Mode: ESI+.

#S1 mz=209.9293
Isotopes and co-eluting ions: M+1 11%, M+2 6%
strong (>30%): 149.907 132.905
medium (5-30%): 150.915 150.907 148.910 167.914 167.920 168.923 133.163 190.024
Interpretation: Likely inorganic or metal-containing ion. Confidence 0.80. Eluted at 0.3 min. CE 15.

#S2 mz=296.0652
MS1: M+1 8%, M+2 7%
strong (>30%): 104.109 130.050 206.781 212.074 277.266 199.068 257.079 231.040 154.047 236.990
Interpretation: Best ion formula, uncertain: C8H20KNO6P+. A better scan would help confirm this. Some main peaks are unassigned, so the spectrum may be mixed. Eluted at 0.8 min. CE 15.

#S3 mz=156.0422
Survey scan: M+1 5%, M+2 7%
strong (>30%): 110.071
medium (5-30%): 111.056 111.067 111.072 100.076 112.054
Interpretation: Mass differences fit CO2 to 112.054. Eluted at 0.8 min. CE 15.

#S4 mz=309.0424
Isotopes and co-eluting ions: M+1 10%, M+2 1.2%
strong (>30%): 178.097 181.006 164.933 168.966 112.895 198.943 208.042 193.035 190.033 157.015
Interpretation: Not annotated. Eluted at 0.9 min. CE 15.

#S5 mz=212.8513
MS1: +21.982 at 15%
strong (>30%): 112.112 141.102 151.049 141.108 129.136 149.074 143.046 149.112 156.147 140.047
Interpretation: Unassigned. Eluted at 1.0 min. CE 15.

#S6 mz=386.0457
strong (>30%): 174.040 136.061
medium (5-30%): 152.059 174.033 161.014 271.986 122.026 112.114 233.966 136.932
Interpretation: Best ion formula, uncertain: C10H14N5NaO8P+. Confidence 0.84. The spectrum may be mixed. Eluted at 1.3 min. CE 15.

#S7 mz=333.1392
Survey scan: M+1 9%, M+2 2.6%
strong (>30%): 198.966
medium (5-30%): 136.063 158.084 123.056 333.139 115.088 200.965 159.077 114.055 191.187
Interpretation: Fragments with one fitting formula: 114.055 C5H8NO2+. Eluted at 1.3 min. CE 15.

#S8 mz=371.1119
strong (>30%): 136.062 [C5H6N5+]
medium (5-30%): 137.067 119.037
weak (<5%): 139.010 105.000 112.020 159.028 218.048 241.156 221.101
Interpretation: [M+H]+ of C13H18N6O5S; a weak lead is s-adenosyl-l-cysteine, Nc1ncnc2c1ncn2C1OC(CSCC(N)C(=O)O)C(O)C1O or something close to it. Class: 5'-deoxyribonucleosides. Confidence 0.52. The spectrum may be mixed. Eluted at 1.5 min. CE 15.
Chance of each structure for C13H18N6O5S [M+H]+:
- s-adenosyl-l-cysteine, Nc1ncnc2c1ncn2C1OC(CSCC(N)C(=O)O)C(O)C1O 0.32
- other 0.68

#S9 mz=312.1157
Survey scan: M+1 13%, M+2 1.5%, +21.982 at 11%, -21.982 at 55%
strong (>30%): 267.095 [C10H16N2NaO5+ (CH3NO lost)]
medium (5-30%): 312.118 [C11H19N3NaO6+ precursor] 294.105 268.098 237.087 [C11H13N2O4+ (H6NNaO2 lost)] 183.076 [C8H11N2O3+ (C3H8NNaO3 lost)] 135.004 [C2H3N2O5+ (C9H16NNaO lost)] 166.033 140.016 181.942
Interpretation: Best ion formula, uncertain: C11H19N3NaO6+. Confidence 0.66. Eluted at 1.6 min. CE 15.

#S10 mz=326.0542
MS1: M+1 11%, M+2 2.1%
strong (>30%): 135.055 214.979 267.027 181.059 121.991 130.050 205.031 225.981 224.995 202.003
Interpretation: Likely multiply charged ion. This ion alone may not settle the call. Confidence 0.90. Eluted at 2.3 min. CE 15.

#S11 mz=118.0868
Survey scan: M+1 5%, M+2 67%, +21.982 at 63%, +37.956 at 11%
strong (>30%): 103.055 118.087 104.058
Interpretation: Best ion formula, uncertain: C5H12NO2+. Some main peaks are unassigned, so the spectrum may be mixed. Eluted at 2.7 min. CE 15.

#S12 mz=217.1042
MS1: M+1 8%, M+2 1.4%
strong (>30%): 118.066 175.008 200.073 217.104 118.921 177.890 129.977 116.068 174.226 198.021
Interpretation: Not annotated. Eluted at 3.4 min. CE 15.

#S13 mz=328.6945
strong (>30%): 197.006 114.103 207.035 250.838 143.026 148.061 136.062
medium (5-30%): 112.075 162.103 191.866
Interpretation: Likely multiply charged ion. This ion alone may not settle the call. Confidence 0.90. The spectrum may be mixed. Eluted at 3.4 min. CE 15.

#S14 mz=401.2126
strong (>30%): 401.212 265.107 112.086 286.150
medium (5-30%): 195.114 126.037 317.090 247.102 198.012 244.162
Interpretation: Not annotated. The spectrum may be mixed. Eluted at 3.5 min. CE 15.

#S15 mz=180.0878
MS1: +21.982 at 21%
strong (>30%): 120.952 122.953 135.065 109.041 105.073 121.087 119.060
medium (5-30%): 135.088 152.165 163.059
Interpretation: Best ion formula, uncertain: C7H10N5O+. A better scan would help confirm this. Some main peaks are unassigned, so the spectrum may be mixed. Eluted at 4.0 min. CE 15.

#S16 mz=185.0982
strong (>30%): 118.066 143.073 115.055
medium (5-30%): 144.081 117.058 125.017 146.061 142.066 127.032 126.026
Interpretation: Mass differences fit C3H9N to 126.026. Fragments with one fitting formula: 115.055 C9H7+. Eluted at 4.2 min. CE 15.

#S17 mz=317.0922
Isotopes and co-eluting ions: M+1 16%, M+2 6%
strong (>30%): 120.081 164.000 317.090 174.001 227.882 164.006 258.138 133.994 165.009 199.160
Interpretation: Fragments with one fitting formula: 120.081 C8H10N+. Commonly read as 120.081 (phenylalanine immonium), though other structures fit. Eluted at 4.2 min. CE 15.

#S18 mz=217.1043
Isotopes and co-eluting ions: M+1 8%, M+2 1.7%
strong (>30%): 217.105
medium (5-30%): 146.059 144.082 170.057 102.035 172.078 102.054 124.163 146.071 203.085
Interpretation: No confident match or formula. Eluted at 4.3 min. CE 15.

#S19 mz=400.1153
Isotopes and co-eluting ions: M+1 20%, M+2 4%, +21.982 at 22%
strong (>30%): 140.016 [C6H6NOS+] 208.042 [C10H10NO2S+ (C6H12N2O5 lost)] 317.092 [C13H19NO6S+•]
medium (5-30%): 166.032 [C8H8NOS+] 207.079 [C13H9N3+•] 182.026 [C8H8NO2S+] 164.002 [C4H6NO4S+] 149.006 [C8H5OS+] 301.095 165.009
Interpretation: [M+H]+ of C16H21N3O7S; a weak lead is CC(=O)Nc1ccc(O)c(SCC(NC(=O)CCC(N)C(=O)O)C(=O)O)c1 or something close to it. Class: Carboxylic acids and derivatives. Confidence 0.52. Eluted at 4.4 min. CE 15.
Chance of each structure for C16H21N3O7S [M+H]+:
- CC(=O)Nc1ccc(O)c(SCC(NC(=O)CCC(N)C(=O)O)C(=O)O)c1 0.49
- other 0.51

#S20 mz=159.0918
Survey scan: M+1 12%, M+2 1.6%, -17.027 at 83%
strong (>30%): 117.058 [C8H7N+•] 115.055 [C9H7+ (CH4N2 lost)] 142.065 [C10H8N+ (NH3 lost)] 130.066 [C9H8N+ (CH3N lost)]
medium (5-30%): 132.078 132.070 159.089 133.084 103.057 132.084
Interpretation: Ion C10H11N2+, likely [M+H]+ of C10H10N2; structure open. Confidence 0.80. Eluted at 4.5 min. CE 15.
Chance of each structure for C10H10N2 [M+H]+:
- Nicotyrine, Cn1cccc1-c1cccnc1 0.12
- 1,5-Naphthalenediamine, Nc1cccc2c(N)cccc12 0.06
- 2-methyl-8-quinolinamine, Cc1ccc2cccc(N)c2n1 0.04
- other 0.78

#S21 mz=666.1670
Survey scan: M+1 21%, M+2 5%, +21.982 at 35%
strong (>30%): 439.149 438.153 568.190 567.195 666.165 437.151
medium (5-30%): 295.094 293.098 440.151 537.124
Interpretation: Unassigned. Eluted at 4.6 min. CE 15.

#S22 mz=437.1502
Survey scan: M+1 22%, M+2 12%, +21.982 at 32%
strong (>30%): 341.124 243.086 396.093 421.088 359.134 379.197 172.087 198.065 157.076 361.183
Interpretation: Fragments with one fitting formula: 172.087 C10H10N3+, 157.076 C10H9N2+. Eluted at 4.7 min. CE 15.

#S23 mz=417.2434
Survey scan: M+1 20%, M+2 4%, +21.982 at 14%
strong (>30%): 136.062 [C5H6N5+]
medium (5-30%): 376.974 172.084 243.089 [C14H13NO3+•] 226.007 315.111 184.087 [C11H10N3+] 175.118 269.949 116.071 [C5H10NO2+]
Interpretation: Ion C17H33N6O6+, likely [M+H]+ of C17H32N6O6; structure open. Class: Polypeptides. A better scan would help confirm this. Confidence 0.92. Eluted at 4.7 min. CE 15.

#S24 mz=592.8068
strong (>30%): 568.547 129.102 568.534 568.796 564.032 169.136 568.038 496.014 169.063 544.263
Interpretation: Not annotated. The spectrum may be mixed. Eluted at 4.7 min. CE 15.

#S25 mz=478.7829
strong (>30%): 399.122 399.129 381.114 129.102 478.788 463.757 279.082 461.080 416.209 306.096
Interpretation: Fragments with one fitting formula: 129.102 C6H13N2O+. The spectrum may be mixed. Eluted at 4.9 min. CE 15.

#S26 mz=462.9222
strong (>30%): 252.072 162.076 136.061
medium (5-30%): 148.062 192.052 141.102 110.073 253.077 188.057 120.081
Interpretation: Fragments with one fitting formula: 148.062 C6H6N5+, 141.102 C7H13N2O+, 120.081 C8H10N+. The spectrum may be mixed. Eluted at 4.9 min. CE 15.

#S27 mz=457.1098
strong (>30%): 243.089 [C10H16N2O3P+] 359.135 [C17H19N4O5+ (H3PO4 lost)] 439.100 [C17H20N4O8P+ (H2O lost)] 172.086 [C3H15N3O3P+] 198.066 [C11H8N3O+]
medium (5-30%): 110.071 [C5H8N3+] 421.087 243.082 396.092 173.072
Interpretation: [M+H]+ of C17H21N4O9P; best candidate, uncertain: flavin mononucleotide, Cc1cc2nc3c(O)nc(=O)nc-3n(CC(O)C(O)C(O)COP(=O)(O)O)c2cc1C. Class: Pteridines and derivatives. Confidence 0.68. The spectrum may be mixed. Eluted at 4.9 min. CE 15.
Chance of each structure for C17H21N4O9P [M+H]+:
- flavin mononucleotide, Cc1cc2nc3c(O)nc(=O)nc-3n(CC(O)C(O)C(O)COP(=O)(O)O)c2cc1C 0.68
- Cc1ccc2c(nc3c(=O)[nH]c(=O)nc-3n2CC(O)C(O)C(O)COP(=O)(O)O)c1C 0.11
- Cc1cc2nc3c(=O)[nH]c(=O)nc-3n(CC(O)C(OP(=O)(O)O)C(O)CO)c2cc1C 0.08
- Cc1cc2nc3c(=O)[nH]c(=O)nc-3n(CC(O)C(O)C(CO)OP(=O)(O)O)c2cc1C 0.06
- Cc1cc2nc3c(=O)n(P(=O)(O)O)c(=O)nc-3n(CC(O)C(O)C(O)CO)c2cc1C 0.03
- other 0.04

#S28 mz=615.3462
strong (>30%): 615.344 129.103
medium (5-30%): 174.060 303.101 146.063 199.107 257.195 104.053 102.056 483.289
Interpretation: Likely multiply charged ion. This ion alone may not settle the call. Confidence 0.90. The spectrum may be mixed. Eluted at 5.0 min. CE 15.

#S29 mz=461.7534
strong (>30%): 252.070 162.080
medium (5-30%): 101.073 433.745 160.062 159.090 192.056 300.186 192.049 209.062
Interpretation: Fragments with one fitting formula: 160.062 C7H6N5+. The spectrum may be mixed. Eluted at 5.3 min. CE 15.

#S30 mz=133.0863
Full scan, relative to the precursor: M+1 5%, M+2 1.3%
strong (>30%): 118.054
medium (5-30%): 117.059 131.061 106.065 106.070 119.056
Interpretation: No annotation. Eluted at 5.4 min. CE 15.

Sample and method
Instrument: Waters SYNAPT G2-S
